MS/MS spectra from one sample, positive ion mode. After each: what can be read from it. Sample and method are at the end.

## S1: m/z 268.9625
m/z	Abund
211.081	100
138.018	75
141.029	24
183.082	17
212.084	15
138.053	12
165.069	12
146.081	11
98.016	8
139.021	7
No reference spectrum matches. Formula: undetermined. Retention time: 0.3 min.

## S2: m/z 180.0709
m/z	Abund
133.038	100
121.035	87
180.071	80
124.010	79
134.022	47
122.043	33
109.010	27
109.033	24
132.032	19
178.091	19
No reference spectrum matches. Formula: undetermined. Retention time: 1.0 min.

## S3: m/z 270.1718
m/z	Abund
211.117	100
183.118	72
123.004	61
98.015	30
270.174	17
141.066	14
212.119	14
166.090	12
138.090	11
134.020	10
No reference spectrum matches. Formula: undetermined. Retention time: 1.1 min.

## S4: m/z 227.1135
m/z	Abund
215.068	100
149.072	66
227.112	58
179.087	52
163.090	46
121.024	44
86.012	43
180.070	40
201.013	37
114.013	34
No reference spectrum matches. Formula: undetermined. Retention time: 2.1 min.

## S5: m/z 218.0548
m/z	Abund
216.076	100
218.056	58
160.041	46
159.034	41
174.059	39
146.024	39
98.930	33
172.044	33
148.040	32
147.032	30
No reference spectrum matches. Formula: undetermined. Retention time: 2.3 min.

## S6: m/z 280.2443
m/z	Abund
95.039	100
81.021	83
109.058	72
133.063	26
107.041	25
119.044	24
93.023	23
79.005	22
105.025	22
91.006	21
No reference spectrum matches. Formula: undetermined. Retention time: 5.6 min.

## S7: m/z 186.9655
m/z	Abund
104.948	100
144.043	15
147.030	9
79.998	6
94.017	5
Reads as inorganic or metal-containing ion. Retention time: 6.2 min.

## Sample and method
Mass spectrometer: impact HD
Run type: medium control
Extract: 50% methanol in water
Time: day 7
Material: ground coffee culture extract
Dataset: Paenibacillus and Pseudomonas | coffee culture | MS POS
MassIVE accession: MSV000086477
